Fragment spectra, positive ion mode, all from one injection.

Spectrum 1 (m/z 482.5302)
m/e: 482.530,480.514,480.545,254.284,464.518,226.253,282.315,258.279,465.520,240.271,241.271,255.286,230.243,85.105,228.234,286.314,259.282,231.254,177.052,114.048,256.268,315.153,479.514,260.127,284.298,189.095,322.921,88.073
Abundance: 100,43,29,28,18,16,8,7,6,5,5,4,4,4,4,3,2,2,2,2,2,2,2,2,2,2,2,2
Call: Composition C32H68NO+; not identified further. This scan alone may not settle the call. Observed at 714 s.

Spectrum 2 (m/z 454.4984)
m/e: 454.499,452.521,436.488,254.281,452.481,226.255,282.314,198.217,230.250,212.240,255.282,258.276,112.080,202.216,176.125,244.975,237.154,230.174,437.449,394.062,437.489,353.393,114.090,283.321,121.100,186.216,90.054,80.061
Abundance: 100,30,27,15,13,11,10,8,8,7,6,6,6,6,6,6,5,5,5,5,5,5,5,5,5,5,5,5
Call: Best ion formula, uncertain: C30H64NO+. Observed at 721 s.

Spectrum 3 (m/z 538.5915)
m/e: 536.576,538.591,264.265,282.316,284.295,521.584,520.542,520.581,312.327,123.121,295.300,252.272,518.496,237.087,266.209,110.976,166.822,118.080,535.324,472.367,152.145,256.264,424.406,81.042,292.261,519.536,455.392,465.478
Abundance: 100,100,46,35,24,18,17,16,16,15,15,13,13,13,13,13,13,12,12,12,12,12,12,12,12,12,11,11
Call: Best ion formula, uncertain: C36H76NO+. Observed at 728 s.

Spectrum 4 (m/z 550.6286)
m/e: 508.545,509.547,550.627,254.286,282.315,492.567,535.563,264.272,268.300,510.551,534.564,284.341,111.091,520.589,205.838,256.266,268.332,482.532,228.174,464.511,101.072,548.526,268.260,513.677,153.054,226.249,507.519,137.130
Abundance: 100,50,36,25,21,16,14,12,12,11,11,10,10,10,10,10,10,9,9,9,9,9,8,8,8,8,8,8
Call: Best ion formula, uncertain: C38H80N+. Much of the strong signal is not assigned to this ion. Observed at 733 s.

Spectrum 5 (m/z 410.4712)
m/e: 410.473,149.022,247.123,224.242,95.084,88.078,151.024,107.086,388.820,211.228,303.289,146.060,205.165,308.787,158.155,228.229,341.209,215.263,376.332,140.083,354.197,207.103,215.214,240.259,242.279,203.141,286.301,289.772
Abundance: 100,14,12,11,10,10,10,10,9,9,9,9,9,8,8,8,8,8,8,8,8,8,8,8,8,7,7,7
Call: Best ion formula, uncertain: C28H60N+. Observed at 734 s.

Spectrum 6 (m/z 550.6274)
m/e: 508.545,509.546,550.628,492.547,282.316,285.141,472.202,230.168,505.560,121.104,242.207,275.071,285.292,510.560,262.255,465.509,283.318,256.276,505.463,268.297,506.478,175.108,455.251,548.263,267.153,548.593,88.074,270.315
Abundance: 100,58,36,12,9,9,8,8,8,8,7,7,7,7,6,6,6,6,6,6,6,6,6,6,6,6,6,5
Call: Best ion formula, uncertain: C38H80N+. Much of the strong signal is not assigned to this ion. Observed at 739 s.

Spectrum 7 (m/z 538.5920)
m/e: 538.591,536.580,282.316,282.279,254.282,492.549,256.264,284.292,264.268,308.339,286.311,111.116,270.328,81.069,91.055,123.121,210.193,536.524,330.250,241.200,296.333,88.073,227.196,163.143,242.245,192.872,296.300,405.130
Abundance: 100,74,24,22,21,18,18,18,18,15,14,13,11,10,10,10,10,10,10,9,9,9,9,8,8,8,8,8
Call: Best ion formula, uncertain: C36H76NO+. Observed at 741 s.

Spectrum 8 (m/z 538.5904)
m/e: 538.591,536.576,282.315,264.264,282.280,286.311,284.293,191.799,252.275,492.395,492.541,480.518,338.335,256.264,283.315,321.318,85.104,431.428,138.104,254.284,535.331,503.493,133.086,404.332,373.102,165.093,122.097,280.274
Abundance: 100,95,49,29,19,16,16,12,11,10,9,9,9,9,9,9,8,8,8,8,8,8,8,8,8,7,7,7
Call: Best ion formula, uncertain: C36H76NO+. Observed at 749 s.

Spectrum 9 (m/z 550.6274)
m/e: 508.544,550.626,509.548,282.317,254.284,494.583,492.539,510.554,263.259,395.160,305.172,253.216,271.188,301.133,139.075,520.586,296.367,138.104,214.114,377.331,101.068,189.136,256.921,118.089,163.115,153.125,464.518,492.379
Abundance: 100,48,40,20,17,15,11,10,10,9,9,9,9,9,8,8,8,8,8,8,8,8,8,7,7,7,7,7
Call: Best ion formula, uncertain: C38H80N+. Much of the strong signal is not assigned to this ion. Observed at 751 s.

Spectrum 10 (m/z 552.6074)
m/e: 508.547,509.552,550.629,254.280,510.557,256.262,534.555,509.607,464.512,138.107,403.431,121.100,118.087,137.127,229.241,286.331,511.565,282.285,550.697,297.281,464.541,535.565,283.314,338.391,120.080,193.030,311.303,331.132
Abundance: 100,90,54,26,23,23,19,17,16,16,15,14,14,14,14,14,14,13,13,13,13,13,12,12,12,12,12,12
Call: Best ion formula, uncertain: C37H78NO+. Observed at 752 s.

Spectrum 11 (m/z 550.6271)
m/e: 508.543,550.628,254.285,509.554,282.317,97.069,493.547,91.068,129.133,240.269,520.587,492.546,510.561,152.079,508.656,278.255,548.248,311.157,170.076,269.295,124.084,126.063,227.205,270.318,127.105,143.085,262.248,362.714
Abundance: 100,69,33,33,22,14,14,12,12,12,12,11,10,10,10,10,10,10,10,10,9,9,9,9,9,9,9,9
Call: Best ion formula, uncertain: C38H80N+. Much of the strong signal is not assigned to this ion. Observed at 755 s.

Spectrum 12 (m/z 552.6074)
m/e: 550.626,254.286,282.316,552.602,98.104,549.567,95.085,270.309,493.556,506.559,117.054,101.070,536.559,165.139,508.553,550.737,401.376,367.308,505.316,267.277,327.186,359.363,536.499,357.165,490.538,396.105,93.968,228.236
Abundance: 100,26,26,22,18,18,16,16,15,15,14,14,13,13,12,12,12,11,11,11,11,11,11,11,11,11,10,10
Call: Best ion formula, uncertain: C37H78NO+. Much of the strong signal is not assigned to this ion. Observed at 765 s.

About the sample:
MS platform: maXis
Study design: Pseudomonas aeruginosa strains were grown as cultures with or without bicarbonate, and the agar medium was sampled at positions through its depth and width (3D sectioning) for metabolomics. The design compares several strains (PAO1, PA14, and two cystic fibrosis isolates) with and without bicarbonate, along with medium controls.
Sample metadata: run type: medium control
Project: Bicarbonate and Pseudomonas 3D
